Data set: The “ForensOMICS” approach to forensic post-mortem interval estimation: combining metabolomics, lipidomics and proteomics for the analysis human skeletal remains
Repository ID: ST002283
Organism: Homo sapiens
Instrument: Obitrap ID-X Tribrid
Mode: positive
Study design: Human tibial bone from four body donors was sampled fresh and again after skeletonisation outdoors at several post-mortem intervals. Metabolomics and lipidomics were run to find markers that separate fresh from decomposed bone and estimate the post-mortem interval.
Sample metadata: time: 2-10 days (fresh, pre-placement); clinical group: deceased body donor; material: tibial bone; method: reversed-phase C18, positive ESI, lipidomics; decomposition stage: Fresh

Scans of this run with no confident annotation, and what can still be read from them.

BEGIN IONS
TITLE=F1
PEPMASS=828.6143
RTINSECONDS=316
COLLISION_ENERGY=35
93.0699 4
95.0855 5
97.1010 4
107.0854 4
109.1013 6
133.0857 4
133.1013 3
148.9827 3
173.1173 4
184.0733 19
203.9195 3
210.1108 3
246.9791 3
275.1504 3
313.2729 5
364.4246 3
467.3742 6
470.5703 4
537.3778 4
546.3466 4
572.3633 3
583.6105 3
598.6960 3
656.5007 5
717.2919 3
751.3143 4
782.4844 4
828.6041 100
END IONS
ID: Fragments with one fitting formula: 173.1173 C9H17O3+, 109.1013 C8H13+, 107.0854 C8H11+, 97.1010 C7H13+, 95.0855 C7H11+, 93.0699 C7H9+. The spectrum may be mixed.

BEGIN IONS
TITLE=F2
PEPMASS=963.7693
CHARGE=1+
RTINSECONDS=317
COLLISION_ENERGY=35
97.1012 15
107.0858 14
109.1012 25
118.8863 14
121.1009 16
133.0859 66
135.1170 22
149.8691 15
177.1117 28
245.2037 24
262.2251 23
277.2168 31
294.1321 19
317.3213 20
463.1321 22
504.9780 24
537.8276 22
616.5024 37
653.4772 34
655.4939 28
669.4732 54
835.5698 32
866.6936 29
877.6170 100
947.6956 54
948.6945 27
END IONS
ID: Fragments with one fitting formula: 109.1012 C8H13+, 107.0858 C8H11+, 97.1012 C7H13+.

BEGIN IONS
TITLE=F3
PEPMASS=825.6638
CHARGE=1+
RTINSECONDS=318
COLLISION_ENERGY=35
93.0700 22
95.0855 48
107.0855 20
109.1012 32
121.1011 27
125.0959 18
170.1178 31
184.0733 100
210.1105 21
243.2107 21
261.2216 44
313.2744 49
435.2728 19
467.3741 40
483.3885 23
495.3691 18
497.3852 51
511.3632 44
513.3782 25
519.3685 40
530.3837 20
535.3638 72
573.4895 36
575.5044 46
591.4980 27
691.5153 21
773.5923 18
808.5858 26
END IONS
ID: Fragments with one fitting formula: 170.1178 C9H16NO2+, 125.0959 C8H13O+, 109.1012 C8H13+, 107.0855 C8H11+, 95.0855 C7H11+, 93.0700 C7H9+.

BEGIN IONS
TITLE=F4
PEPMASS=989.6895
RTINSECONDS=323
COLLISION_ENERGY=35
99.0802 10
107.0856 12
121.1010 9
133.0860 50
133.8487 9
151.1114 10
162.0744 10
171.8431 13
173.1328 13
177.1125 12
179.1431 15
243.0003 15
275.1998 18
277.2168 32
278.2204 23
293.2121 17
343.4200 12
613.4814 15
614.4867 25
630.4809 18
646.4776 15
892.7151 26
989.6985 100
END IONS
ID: Fragments with one fitting formula: 173.1328 C13H17+, 107.0856 C8H11+, 99.0802 C6H11O+.

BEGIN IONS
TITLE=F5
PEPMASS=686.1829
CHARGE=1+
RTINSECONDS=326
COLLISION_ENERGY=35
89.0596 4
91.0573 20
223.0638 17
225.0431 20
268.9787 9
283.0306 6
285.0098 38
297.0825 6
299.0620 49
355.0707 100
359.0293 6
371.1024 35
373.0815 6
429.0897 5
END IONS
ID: Reads as siloxane background ion.

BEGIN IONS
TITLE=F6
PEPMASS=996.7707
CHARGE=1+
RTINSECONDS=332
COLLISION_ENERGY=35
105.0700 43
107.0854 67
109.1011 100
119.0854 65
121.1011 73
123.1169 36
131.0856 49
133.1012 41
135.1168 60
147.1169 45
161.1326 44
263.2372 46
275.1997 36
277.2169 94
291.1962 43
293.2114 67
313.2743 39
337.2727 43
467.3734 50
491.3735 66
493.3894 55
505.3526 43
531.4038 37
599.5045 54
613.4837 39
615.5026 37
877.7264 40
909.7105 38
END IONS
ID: Fragments with one fitting formula: 161.1326 C12H17+, 147.1169 C11H15+, 131.0856 C10H11+, 123.1169 C9H15+, 119.0854 C9H11+, 109.1011 C8H13+, 107.0854 C8H11+, 105.0700 C8H9+.

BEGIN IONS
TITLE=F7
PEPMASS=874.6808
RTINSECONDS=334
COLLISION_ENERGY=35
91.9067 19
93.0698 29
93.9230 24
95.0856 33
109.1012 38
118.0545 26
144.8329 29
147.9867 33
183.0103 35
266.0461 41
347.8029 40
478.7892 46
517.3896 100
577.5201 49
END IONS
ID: Fragments with one fitting formula: 109.1012 C8H13+, 95.0856 C7H11+, 93.0698 C7H9+.

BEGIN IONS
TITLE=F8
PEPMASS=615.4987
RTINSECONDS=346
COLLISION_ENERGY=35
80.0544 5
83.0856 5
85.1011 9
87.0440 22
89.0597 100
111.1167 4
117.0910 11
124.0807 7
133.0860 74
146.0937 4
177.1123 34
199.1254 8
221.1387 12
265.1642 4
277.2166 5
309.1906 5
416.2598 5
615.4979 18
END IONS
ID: Tentative composition C39H67O5+. This ion alone may not settle the call. The spectrum may be mixed.
Annotated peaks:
615.4979 C39H67O5+ precursor
277.2166 C18H29O2+
117.0910 C6H13O2+
111.1167 C8H15+
87.0440 C4H7O2+
85.1011 C6H13+
83.0856 C6H11+

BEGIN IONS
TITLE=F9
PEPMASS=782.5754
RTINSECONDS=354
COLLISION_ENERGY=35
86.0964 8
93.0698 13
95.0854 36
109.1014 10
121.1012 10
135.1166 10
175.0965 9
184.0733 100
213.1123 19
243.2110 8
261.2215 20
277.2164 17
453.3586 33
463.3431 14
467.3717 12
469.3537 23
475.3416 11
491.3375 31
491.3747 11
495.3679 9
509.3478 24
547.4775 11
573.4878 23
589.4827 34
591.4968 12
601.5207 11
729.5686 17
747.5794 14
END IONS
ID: Fragments with one fitting formula: 109.1014 C8H13+, 95.0854 C7H11+, 93.0698 C7H9+, 86.0964 C5H12N+.

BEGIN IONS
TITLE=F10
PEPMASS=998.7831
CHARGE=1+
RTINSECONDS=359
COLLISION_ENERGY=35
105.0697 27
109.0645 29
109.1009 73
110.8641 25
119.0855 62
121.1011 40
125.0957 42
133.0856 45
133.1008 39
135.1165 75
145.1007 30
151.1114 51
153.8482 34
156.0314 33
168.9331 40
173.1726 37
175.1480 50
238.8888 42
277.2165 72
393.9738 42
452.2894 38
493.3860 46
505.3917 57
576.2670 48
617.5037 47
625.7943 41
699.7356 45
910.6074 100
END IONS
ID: Fragments with one fitting formula: 145.1007 C11H13+, 125.0957 C8H13O+, 119.0855 C9H11+, 109.1009 C8H13+, 109.0645 C7H9O+, 105.0697 C8H9+.

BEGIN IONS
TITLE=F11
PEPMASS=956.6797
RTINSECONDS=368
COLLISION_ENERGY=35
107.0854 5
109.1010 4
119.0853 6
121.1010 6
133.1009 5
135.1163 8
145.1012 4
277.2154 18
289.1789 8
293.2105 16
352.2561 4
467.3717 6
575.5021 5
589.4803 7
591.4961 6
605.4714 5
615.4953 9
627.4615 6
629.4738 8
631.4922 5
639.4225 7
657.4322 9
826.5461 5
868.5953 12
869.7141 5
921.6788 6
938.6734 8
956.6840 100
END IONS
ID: Fragments with one fitting formula: 145.1012 C11H13+, 119.0853 C9H11+, 109.1010 C8H13+, 107.0854 C8H11+.

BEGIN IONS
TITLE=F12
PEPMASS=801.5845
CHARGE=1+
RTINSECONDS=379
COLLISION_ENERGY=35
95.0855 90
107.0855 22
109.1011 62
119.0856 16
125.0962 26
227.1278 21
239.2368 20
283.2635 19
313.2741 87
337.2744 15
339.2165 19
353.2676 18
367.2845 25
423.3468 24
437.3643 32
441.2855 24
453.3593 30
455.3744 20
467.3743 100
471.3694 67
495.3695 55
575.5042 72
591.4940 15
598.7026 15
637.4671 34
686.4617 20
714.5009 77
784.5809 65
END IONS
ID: Tentative composition C46H82NaO9+.
Annotated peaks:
784.5809 C46H81NaO8+•
714.5009 C41H71NaO8+•
591.4940 C35H68NaO5+
575.5042 C37H67O4+
495.3695 C29H51O6+
471.3694 C27H51O6+
467.3743 C28H51O5+
455.3744 C27H51O5+
441.2855 C24H41O7+
437.3643 C27H49O4+
423.3468 C26H47O4+
367.2845 C22H39O4+
339.2165 C19H31O5+
337.2744 C21H37O3+
313.2741 C19H37O3+
283.2635 C18H35O2+
239.2368 C16H31O+
227.1278 C12H19O4+
125.0962 C8H13O+
119.0856 C9H11+
109.1011 C8H13+
107.0855 C8H11+
95.0855 C7H11+

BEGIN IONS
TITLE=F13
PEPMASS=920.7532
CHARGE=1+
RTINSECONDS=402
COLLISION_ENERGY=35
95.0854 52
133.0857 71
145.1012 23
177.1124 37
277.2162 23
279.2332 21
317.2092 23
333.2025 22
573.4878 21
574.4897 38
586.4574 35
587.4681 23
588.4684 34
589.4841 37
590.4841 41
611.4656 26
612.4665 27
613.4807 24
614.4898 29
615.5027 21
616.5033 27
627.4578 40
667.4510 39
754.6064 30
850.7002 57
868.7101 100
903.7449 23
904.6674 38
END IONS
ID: Fragments with one fitting formula: 145.1012 C11H13+, 95.0854 C7H11+. The spectrum may be mixed.

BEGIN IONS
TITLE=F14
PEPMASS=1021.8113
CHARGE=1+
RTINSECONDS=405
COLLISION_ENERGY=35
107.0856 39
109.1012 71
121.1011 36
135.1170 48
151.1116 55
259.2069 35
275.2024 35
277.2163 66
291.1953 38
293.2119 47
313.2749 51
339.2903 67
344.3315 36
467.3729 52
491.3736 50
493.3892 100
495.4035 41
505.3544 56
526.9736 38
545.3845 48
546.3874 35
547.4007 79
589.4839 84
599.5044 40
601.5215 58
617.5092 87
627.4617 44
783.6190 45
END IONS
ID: Fragments with one fitting formula: 151.1116 C10H15O+, 109.1012 C8H13+, 107.0856 C8H11+.

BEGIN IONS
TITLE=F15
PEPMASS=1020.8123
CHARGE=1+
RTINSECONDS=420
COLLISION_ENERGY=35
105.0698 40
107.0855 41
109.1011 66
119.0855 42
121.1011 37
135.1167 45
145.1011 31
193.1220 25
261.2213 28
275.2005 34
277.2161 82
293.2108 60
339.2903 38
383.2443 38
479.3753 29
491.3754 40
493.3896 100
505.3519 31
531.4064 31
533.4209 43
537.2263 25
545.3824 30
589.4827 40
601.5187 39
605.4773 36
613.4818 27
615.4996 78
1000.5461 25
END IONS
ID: Fragments with one fitting formula: 145.1011 C11H13+, 119.0855 C9H11+, 109.1011 C8H13+, 107.0855 C8H11+, 105.0698 C8H9+.

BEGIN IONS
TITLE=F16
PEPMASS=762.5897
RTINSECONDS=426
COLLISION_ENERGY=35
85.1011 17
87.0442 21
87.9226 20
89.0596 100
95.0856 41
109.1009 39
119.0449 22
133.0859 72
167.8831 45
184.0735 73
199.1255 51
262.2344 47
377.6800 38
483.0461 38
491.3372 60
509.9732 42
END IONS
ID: Fragments with one fitting formula: 109.1009 C8H13+, 95.0856 C7H11+, 89.0596 C4H9O2+, 87.0442 C4H7O2+, 85.1011 C6H13+. Commonly read as 89.0596 (polyethylene glycol unit), though other structures fit.

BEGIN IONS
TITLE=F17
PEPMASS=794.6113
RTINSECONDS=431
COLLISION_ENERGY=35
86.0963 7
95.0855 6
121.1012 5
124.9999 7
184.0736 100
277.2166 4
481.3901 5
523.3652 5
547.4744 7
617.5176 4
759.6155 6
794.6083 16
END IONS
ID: Fragments with one fitting formula: 95.0855 C7H11+, 86.0963 C5H12N+.

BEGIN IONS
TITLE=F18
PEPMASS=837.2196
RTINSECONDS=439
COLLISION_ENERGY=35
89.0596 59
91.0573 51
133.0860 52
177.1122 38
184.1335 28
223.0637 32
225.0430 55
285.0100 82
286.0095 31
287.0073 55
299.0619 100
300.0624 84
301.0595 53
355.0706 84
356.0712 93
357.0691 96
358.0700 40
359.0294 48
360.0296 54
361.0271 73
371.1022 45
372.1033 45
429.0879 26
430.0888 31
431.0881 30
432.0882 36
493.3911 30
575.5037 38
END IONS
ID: Fragments with one fitting formula: 89.0596 C4H9O2+. Commonly read as 89.0596 (polyethylene glycol unit), though other structures fit. The spectrum may be mixed.

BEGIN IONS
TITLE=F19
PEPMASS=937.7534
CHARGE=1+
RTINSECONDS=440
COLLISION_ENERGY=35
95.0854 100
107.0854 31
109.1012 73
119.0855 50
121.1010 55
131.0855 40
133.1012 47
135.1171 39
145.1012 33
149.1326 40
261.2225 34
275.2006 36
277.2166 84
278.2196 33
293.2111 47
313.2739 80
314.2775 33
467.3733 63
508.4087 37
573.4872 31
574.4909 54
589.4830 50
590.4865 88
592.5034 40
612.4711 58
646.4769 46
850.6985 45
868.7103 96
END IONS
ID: Fragments with one fitting formula: 149.1326 C11H17+, 145.1012 C11H13+, 131.0855 C10H11+, 119.0855 C9H11+, 109.1012 C8H13+, 107.0854 C8H11+, 95.0854 C7H11+.
